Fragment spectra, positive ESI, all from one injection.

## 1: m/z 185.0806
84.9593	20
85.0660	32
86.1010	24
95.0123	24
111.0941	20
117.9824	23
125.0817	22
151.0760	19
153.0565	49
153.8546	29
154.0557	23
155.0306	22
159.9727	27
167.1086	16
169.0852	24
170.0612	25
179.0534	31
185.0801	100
Composition C9H13O4+; not identified further. This scan alone may not settle the call. Some main peaks are unassigned, so the spectrum may be mixed. RT = 134 s

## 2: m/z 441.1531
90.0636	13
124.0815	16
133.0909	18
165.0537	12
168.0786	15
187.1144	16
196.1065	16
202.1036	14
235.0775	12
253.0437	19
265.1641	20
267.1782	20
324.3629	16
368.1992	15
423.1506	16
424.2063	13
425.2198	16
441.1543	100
Ion formula probably C22H26NaO8+. Another ion of the same compound would help confirm this. Some main peaks are unassigned, so the spectrum may be mixed. RT = 225 s

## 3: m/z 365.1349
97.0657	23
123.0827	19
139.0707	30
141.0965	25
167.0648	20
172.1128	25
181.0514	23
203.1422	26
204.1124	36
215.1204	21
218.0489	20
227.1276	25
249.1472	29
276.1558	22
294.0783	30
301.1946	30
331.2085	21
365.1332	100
Small ions: 172.1128 C12H14N+, 97.0657 C6H9O+. No confident formula. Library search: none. RT = 236 s

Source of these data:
Source: Homo sapiens
Mass spectrometer: maXis
Clinical group: healthy
Method: C18 positive ESI, maXis Q-TOF
Treatment: personal products resumed
Material: skin swab, Foot
Time: week 9
Title: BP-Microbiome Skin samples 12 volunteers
